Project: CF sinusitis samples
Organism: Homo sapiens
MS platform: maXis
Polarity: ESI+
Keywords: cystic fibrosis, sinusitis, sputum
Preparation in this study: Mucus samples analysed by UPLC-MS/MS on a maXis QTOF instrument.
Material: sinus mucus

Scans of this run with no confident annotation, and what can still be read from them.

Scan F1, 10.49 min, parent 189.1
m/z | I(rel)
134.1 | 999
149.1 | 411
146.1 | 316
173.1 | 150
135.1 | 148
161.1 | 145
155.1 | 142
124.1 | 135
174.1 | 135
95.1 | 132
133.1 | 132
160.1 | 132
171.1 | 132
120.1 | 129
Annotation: Ion formula C12H17N2+; adduct and structure open. A better scan would help confirm this.

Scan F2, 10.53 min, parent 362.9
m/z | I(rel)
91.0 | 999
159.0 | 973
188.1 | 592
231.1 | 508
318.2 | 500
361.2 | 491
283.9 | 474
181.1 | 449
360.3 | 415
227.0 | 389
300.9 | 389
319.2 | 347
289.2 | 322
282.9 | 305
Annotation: Reads as inorganic or metal-containing ion. A better scan would help confirm this. Confidence 0.61.

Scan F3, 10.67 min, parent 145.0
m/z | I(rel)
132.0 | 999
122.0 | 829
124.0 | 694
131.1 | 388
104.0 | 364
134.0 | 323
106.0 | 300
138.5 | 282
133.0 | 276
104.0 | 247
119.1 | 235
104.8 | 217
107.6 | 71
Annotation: Reads as inorganic or metal-containing ion. A better scan would help confirm this. Confidence 0.58.

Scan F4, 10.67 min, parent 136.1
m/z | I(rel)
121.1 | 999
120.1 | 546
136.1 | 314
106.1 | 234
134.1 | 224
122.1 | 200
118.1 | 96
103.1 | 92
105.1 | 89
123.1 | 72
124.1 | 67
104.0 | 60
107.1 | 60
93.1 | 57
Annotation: Ion formula probably C9H14N+. A better scan would help confirm this. Confidence 0.82.

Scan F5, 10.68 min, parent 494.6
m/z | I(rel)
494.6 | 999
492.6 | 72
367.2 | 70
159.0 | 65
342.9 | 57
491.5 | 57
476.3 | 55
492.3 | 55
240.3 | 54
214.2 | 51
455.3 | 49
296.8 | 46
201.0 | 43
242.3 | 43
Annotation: Ion formula C34H72N+; adduct and structure open. A better scan would help confirm this.

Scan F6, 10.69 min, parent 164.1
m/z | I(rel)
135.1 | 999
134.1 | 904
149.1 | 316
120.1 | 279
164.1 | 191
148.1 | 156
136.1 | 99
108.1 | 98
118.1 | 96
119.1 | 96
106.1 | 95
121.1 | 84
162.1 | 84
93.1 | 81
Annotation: Ion formula probably C11H18N+. A better scan would help confirm this. Confidence 0.64.

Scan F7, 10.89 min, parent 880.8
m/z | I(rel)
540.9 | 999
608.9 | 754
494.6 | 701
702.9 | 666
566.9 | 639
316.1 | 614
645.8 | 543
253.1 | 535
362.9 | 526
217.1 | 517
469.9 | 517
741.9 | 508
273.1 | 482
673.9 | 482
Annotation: Ion formula probably C55H110NO6+. A better scan would help confirm this.

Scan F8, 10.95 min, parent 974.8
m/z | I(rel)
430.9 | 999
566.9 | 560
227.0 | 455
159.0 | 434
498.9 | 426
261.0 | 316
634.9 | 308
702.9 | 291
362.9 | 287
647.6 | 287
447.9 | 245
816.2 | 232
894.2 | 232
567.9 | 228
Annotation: Ion formula probably C63H108NO6+. A better scan would help confirm this.

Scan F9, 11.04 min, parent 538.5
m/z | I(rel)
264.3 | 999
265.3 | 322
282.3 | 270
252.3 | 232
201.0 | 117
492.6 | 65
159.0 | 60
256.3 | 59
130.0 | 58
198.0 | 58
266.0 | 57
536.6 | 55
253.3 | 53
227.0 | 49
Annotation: Ion formula C34H68NO3+; adduct and structure open. A better scan would help confirm this.

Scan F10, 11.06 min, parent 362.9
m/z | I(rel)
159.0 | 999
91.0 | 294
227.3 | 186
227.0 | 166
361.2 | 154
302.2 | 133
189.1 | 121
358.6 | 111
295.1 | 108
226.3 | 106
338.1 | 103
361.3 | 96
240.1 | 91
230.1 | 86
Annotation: Reads as salt cluster ion (C5H5O10Na6+). A better scan would help confirm this. Confidence 0.90.

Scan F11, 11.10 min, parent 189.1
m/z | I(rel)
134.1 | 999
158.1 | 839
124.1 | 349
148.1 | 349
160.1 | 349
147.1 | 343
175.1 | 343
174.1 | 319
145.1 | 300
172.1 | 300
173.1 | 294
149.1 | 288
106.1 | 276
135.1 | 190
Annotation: Ion formula probably C12H17N2+. A better scan would help confirm this.

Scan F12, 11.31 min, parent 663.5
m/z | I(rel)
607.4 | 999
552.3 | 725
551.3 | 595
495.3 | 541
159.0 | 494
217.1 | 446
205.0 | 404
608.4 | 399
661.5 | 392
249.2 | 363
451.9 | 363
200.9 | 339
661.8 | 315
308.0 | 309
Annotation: Ion formula C42H64O4P+; adduct and structure open. A better scan would help confirm this.

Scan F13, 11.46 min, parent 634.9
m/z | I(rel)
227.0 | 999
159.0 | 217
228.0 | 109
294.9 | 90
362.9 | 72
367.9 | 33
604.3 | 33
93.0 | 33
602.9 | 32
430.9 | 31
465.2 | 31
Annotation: Reads as inorganic or metal-containing ion. A better scan would help confirm this. Confidence 0.75.

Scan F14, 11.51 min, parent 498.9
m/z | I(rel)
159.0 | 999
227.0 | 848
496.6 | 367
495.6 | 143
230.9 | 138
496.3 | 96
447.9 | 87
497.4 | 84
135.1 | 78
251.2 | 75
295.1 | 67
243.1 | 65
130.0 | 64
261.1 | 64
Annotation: Reads as inorganic or metal-containing ion. A better scan would help confirm this. Confidence 0.67.

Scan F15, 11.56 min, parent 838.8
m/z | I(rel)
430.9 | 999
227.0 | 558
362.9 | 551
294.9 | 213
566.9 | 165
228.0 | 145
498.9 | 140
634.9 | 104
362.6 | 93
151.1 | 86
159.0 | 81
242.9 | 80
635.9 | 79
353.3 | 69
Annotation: Reads as salt cluster ion (C12H12O24Na13+). A better scan would help confirm this. Confidence 0.67.

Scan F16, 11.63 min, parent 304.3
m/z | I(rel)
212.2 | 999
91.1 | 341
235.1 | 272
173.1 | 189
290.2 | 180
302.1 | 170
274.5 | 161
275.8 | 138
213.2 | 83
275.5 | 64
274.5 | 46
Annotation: Ion formula C21H38N+; adduct and structure open. A better scan would help confirm this.

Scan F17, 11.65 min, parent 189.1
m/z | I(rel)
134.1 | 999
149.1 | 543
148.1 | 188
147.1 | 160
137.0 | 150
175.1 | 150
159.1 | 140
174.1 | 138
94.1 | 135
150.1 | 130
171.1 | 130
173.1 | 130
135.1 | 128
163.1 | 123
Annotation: Ion formula C12H17N2+; adduct and structure open. A better scan would help confirm this. Confidence 0.97.

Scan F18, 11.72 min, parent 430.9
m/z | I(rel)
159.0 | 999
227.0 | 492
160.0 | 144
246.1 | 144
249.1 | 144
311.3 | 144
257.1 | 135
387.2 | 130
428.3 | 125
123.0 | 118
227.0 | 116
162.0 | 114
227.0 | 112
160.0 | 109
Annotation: Reads as inorganic or metal-containing ion. A better scan would help confirm this. Confidence 0.67.

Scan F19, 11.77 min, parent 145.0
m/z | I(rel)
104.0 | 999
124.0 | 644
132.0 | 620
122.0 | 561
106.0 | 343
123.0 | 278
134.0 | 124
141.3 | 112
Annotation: Ion formula probably C5H2N2NaS+. This spectrum alone may not be enough to confirm it.

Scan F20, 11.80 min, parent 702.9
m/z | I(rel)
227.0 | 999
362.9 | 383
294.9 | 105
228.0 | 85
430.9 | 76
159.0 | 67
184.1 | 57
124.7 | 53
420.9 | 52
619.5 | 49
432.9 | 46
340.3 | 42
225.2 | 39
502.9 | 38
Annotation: Reads as salt cluster ion (C7H14O21P2Na9+). A better scan would help confirm this. Confidence 0.76.

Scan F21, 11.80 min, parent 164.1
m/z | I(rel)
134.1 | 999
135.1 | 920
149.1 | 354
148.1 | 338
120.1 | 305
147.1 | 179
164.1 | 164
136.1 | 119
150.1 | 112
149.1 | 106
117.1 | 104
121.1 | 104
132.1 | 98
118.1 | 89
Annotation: Likely formula C11H17N ([M+H]+, ion C11H18N+). A better scan would help confirm this. Confidence 0.85.

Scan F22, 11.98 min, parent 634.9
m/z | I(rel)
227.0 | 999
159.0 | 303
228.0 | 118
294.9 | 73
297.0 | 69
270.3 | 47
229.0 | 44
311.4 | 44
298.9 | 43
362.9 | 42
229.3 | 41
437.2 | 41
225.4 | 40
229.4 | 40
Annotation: Reads as inorganic or metal-containing ion. A better scan would help confirm this. Confidence 0.75.

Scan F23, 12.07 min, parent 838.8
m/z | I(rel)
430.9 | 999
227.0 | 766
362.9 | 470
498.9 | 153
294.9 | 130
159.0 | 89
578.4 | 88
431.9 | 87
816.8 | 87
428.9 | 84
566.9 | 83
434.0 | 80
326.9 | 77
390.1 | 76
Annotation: Reads as salt cluster ion (C12H12O24Na13+). A better scan would help confirm this. Confidence 0.70.

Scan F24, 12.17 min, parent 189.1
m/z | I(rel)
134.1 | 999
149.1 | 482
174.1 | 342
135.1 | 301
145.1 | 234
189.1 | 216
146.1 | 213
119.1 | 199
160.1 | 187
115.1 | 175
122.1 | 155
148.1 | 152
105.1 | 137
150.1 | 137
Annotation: Ion formula C12H17N2+; adduct and structure open. A better scan would help confirm this.

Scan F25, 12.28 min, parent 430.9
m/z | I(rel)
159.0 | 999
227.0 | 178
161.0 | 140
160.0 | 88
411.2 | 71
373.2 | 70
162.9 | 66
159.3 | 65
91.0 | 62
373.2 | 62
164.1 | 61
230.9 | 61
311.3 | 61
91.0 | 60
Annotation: Reads as inorganic or metal-containing ion. A better scan would help confirm this. Confidence 0.64.

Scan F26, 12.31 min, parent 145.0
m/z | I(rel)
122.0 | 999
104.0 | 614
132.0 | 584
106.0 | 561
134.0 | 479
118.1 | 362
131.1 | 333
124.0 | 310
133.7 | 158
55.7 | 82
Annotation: Reads as inorganic or metal-containing ion. A better scan would help confirm this. Confidence 0.59.

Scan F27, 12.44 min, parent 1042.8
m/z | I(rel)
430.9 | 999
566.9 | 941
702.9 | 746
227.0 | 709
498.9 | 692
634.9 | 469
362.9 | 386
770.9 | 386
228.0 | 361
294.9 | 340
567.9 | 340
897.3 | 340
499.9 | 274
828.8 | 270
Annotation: Ion formula probably C64H109NNaO8+. Another ion of the same compound would help confirm this.

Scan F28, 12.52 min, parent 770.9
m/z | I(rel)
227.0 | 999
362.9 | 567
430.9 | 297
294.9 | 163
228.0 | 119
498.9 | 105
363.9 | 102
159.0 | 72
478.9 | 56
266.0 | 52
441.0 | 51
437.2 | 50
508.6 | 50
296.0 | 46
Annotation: Reads as salt cluster ion (C11H7O18F6Na10+). A better scan would help confirm this. Confidence 0.87.

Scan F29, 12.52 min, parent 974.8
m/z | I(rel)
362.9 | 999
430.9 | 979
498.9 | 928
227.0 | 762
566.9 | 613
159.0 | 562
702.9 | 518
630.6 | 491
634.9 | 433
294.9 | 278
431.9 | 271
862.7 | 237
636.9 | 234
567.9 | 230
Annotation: Ion formula probably C63H108NO6+. A better scan would help confirm this.
